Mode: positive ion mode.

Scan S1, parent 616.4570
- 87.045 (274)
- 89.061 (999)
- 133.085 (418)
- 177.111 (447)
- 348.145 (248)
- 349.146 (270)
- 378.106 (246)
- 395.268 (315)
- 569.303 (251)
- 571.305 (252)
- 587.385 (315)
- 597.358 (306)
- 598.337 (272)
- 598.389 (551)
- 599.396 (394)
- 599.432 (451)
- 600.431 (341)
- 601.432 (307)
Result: Losses from the precursor: NH3 to 599.432. By mass alone: 89.061 C4H9O2+. No confident formula. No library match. tR 5.3 min.

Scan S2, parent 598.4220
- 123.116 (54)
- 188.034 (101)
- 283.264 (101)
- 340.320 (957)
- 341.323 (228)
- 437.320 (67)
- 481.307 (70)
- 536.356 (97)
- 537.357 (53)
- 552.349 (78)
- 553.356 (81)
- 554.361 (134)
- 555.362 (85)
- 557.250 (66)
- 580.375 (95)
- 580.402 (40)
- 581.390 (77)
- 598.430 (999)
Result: Tentative formulas, best first: C33H61NO6P+ (score 0.10, explains 56%). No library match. tR 5.5 min.

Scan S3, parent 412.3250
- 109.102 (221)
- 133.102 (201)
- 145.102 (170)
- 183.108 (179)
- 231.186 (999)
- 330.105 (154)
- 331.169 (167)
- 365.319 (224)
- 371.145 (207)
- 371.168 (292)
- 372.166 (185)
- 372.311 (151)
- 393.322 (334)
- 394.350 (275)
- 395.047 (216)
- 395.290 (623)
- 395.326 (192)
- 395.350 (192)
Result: By mass alone: 133.102 C10H13+, 109.102 C8H13+. No confident formula. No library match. tR 5.6 min.

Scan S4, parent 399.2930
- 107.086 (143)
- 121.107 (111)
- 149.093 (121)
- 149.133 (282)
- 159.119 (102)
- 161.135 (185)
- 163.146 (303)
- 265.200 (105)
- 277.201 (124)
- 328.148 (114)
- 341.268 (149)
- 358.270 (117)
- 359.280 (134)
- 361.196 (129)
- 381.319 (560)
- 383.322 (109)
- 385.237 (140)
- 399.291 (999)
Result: By mass alone: 149.133 C11H17+, 149.093 C5H13N2O3+, 107.086 C8H11+. No confident formula. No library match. tR 5.5 min.

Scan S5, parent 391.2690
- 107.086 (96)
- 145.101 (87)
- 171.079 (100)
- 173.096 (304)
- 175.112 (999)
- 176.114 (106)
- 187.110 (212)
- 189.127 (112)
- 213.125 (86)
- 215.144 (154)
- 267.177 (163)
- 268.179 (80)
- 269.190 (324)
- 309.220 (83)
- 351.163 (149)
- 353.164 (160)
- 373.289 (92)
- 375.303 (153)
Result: By mass alone: 145.101 C11H13+, 107.086 C8H11+. No confident formula. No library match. tR 5.5 min.

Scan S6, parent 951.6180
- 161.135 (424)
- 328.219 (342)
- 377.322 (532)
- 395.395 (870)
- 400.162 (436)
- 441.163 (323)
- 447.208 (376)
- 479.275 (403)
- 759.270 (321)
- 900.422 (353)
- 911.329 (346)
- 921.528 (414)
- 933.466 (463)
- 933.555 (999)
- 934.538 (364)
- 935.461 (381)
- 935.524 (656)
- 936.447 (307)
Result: Ion formula probably C54H88NaO12+. tR 5.4 min.

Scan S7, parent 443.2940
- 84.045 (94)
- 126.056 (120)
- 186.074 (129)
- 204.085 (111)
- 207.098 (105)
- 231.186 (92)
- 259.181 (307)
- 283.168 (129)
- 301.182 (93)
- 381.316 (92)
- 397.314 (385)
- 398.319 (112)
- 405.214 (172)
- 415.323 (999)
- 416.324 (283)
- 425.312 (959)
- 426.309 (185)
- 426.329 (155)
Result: By mass alone: 84.045 C4H6NO+. No confident formula. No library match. tR 5.7 min.

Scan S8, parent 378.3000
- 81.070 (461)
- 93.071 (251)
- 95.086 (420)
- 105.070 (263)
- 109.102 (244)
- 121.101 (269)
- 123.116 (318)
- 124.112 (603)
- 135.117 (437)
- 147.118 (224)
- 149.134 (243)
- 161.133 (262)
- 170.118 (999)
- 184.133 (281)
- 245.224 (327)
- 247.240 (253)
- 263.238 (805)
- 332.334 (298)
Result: Ion formula probably C23H40NO3+. tR 5.3 min.
Peaks: 263.238 C18H31O+; 184.133 C10H18NO2+; 170.118 C9H16NO2+; 161.133 C12H17+; 149.134 C11H17+; 147.118 C11H15+; 135.117 C10H15+; 124.112 C8H14N+; 123.116 C9H15+; 121.101 C9H13+; 109.102 C8H13+; 105.070 C8H9+; 95.086 C7H11+; 93.071 C7H9+; 81.070 C6H9+

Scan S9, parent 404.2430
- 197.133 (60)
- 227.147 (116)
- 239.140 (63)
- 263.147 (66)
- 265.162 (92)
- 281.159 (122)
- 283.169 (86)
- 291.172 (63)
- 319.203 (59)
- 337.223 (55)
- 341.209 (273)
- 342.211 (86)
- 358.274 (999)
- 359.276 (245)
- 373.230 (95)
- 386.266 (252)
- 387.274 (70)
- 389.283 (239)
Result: No confident formula. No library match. tR 5.5 min.

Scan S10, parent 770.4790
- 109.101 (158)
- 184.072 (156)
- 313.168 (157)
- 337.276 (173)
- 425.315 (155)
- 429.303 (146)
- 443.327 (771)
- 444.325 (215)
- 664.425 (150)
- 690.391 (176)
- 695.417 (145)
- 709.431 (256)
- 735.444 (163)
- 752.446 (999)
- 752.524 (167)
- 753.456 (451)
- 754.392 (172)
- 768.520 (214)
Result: Losses from the precursor: H2O + NH3 to 735.444. By mass alone: 109.101 C8H13+. No confident formula. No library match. tR 5.6 min.

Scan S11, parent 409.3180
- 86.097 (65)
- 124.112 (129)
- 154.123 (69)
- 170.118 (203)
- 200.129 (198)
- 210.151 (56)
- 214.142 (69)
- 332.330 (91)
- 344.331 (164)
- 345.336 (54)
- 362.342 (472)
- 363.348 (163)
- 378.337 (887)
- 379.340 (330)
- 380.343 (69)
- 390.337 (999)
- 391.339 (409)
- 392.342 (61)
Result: By mass alone: 170.118 C9H16NO2+, 154.123 C9H16NO+, 124.112 C8H14N+, 86.097 C5H12N+. No confident formula. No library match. tR 5.3 min.

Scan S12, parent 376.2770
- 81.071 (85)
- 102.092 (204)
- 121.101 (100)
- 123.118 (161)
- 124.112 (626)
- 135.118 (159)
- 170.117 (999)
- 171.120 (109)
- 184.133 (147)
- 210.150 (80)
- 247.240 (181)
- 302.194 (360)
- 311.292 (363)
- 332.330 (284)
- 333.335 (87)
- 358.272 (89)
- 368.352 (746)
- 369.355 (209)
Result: By mass alone: 135.118 C10H15+, 124.112 C8H14N+, 121.101 C9H13+, 102.092 C5H12NO+. No confident formula. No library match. tR 5.3 min.

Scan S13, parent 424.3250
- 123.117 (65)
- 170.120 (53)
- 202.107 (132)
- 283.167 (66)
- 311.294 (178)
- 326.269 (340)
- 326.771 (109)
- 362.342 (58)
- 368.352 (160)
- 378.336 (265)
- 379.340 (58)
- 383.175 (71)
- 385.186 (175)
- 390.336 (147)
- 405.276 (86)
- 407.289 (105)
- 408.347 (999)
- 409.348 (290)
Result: Losses from the precursor: H2S to 390.336. By mass alone: 123.117 C9H15+. No confident formula. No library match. tR 5.3 min.

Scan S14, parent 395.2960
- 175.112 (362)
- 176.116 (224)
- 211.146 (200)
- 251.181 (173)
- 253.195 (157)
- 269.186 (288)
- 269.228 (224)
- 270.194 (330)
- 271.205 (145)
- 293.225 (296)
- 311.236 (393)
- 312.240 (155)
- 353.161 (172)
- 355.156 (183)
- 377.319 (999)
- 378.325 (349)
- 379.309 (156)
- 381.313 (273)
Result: Ion formula probably C27H39O2+. tR 5.5 min.

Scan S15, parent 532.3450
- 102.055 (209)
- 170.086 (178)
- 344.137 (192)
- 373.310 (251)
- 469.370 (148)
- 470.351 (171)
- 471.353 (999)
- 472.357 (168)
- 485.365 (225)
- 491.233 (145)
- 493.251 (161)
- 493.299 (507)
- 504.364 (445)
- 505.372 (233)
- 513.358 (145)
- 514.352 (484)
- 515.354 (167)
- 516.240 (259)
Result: By mass alone: 102.055 C4H8NO2+. No confident formula. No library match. tR 5.4 min.

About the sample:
Species: Lecanicillium psalliotae
Acquired on: Xevo TQ MS
Study design: Pure cultures of the hyperparasitic fungus Lecanicillium psalliotae were grown on different solid substrates (oats, brown rice, white rice, coffee) to compare their metabolite profiles. Runs include blanks and a pooled QC.
Medium: brown rice
Strain: H35
Title: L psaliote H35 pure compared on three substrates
